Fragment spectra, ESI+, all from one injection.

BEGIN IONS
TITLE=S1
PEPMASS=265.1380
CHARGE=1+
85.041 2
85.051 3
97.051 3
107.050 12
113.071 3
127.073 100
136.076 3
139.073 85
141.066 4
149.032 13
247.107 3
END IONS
[M+H]+ of C7H12N12; a weak lead is Nc1nc(N)nc(NCNc2nc(N)nc(N)n2)n1 or something close to it. Estimated probability 0.51. tR 5.7 min.
Structure candidates for C7H12N12 [M+H]+, most likely first: Nc1nc(N)nc(NCNc2nc(N)nc(N)n2)n1, p=0.41; none of these, p=0.59

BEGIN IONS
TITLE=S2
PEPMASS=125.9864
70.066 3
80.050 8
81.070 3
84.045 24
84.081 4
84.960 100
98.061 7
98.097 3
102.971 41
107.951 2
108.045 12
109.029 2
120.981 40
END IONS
Probably not a sample metabolite as such: calcium adduct ion, CaC3H4NO2+. Estimated probability 0.65. tR 5.7 min.

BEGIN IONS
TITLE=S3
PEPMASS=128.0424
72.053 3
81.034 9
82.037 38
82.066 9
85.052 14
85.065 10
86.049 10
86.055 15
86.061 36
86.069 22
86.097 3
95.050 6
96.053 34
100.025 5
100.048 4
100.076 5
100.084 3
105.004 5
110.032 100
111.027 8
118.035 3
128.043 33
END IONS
Best ion formula, uncertain: C6H7O3+. What was isolated is the M+1 isotope of that ion. tR 5.7 min.

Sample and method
Organism listed for the study: Streptomyces
Instrument: Q Exactive
This injection: extract: methanol
Data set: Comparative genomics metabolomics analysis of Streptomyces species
